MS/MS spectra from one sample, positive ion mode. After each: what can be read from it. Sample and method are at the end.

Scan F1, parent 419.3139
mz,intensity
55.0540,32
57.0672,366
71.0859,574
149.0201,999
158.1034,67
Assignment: Ion formula probably C26H43O4+. This scan alone may not settle the call. Some main peaks are unassigned, so the spectrum may be mixed. Retention time: 1087 s.

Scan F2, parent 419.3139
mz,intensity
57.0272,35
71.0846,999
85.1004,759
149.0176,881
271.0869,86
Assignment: [M+H]+ of C26H42O4; best candidate, uncertain: Maxacalcitol, C=C1C(=CC=C2CCCC3(C)C2CCC3C(C)OCCC(C)(C)O)CC(O)CC1O. Retention time: 808 s.
Ranked candidates for C26H42O4 [M+H]+: Maxacalcitol, C=C1C(=CC=C2CCCC3(C)C2CCC3C(C)OCCC(C)(C)O)CC(O)CC1O 60%; not listed 40%
Peaks: m/z 71.0846 C5H11+; m/z 85.1004 C6H13+

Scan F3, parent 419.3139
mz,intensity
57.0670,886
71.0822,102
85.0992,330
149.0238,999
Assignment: Ion formula probably C26H43O4+. This spectrum alone may not be enough to confirm it. Some main peaks are unassigned, so the spectrum may be mixed. Retention time: 595 s.

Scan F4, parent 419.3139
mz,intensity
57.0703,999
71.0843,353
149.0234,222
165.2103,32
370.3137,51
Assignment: Likely Diisononyl phthalate, CC(C)CCCCCCOC(=O)c1ccccc1C(=O)OCCCCCCC(C)C or a close isomer (C26H42O4, [M+H]+). This scan alone may not settle the call. Retention time: 856 s.
Ranked candidates for C26H42O4 [M+H]+: Diisononyl phthalate, CC(C)CCCCCCOC(=O)c1ccccc1C(=O)OCCCCCCC(C)C 34%; Bis(3,5,5-trimethylhexyl) phthalate, CC(CCOC(=O)c1ccccc1C(=O)OCCC(C)CC(C)(C)C)CC(C)(C)C 7%; bis(2,4-dimethylheptyl) benzene-1,2-dicarboxylate, CCCC(C)CC(C)COC(=O)c1ccccc1C(=O)OCC(C)CC(C)CCC 4%; Dinonyl phthalate, CCCCCCCCCOC(=O)c1ccccc1C(=O)OCCCCCCCCC 3%; not listed 52%
Peaks: m/z 57.0703 C4H9+; m/z 71.0843 C5H11+; m/z 149.0234 C8H5O3+

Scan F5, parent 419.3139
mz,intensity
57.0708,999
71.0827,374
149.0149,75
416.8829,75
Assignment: Ion formula probably C26H43O4+. Retention time: 838 s.

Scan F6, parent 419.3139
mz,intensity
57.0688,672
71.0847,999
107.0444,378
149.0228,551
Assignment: Likely Diisononyl phthalate, CC(C)CCCCCCOC(=O)c1ccccc1C(=O)OCCCCCCC(C)C or a close isomer (C26H42O4, [M+H]+). Class: Benzene and substituted derivatives. Retention time: 581 s.
Ranked candidates for C26H42O4 [M+H]+: Diisononyl phthalate, CC(C)CCCCCCOC(=O)c1ccccc1C(=O)OCCCCCCC(C)C 36%; Bis(3,5,5-trimethylhexyl) phthalate, CC(CCOC(=O)c1ccccc1C(=O)OCCC(C)CC(C)(C)C)CC(C)(C)C 6%; CC(C)CCCCCCCCOC(=O)c1ccccc1C(=O)OCCCCC(C)C 6%; bis(2,6-dimethylheptyl) benzene-1,2-dicarboxylate, CC(C)CCCC(C)COC(=O)c1ccccc1C(=O)OCC(C)CCCC(C)C 4%; not listed 48%
Peaks: m/z 57.0688 C4H9+; m/z 71.0847 C5H11+; m/z 149.0228 C8H5O3+

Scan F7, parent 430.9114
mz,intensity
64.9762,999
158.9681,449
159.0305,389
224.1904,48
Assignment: Reads as inorganic or metal-containing ion. Retention time: 598 s.

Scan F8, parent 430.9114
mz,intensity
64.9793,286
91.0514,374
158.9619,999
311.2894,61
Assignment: Reads as inorganic or metal-containing ion. Retention time: 826 s.

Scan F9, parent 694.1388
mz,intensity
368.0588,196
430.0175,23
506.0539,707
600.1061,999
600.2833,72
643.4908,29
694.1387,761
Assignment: Formula candidates: C33H28NO16+, score 0.67. If C33H28NO16+: main product ions: 506.0539 C21H16NO14+, 368.0588 C15H14NO10+. Retention time: 1078 s.

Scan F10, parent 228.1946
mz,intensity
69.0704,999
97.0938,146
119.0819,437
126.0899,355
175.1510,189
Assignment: C13H26NO2+; most likely C13H25NO2 as [M+H]+. No structure assigned. This scan alone may not settle the call. Retention time: 617 s.
Peaks: m/z 69.0704 C5H9+; m/z 126.0899 C7H12NO+

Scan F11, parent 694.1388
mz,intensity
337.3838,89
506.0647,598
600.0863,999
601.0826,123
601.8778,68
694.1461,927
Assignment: Formula candidates: C33H28NO16+, score 0.61. Retention time: 864 s.

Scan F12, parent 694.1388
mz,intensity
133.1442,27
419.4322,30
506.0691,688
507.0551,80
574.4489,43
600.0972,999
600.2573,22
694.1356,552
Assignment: Formula candidates: C33H28NO16+, score 0.78. If C33H28NO16+: main product ions: 600.0972 C27H22NO15+, 507.0551 C25H15O12+, 506.0691 C25H16NO11+. Retention time: 612 s.

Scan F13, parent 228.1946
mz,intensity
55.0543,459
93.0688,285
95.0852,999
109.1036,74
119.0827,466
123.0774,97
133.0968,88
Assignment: Ion formula probably C13H26NO2+. Retention time: 757 s.
Peaks: m/z 55.0543 C4H7+; m/z 93.0688 C7H9+; m/z 95.0852 C7H11+

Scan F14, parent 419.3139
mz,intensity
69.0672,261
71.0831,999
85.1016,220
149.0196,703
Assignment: Ion formula probably C26H43O4+. This scan alone may not settle the call. Some main peaks are unassigned, so the spectrum may be mixed. Retention time: 1033 s.

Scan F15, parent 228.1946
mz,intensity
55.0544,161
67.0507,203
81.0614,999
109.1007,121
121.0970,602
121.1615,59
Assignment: By mass alone: 109.1007 C8H13+, 55.0544 C4H7+. Retention time: 1095 s.

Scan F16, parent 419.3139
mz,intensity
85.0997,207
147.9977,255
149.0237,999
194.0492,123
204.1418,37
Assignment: Ion formula probably C26H43O4+. Retention time: 778 s.

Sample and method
MS platform: 6530A Q-TOF LC/MS
Preparation in this study: Standards analysed by LC-MS/MS on an Agilent 6530A Q-TOF with collision energies of 10, 20 and 30 eV.
Run type: standard
Title: Schizokinen and its analogues - MS2 - molecular networking
Tags: Schizokinen derivatives MS2
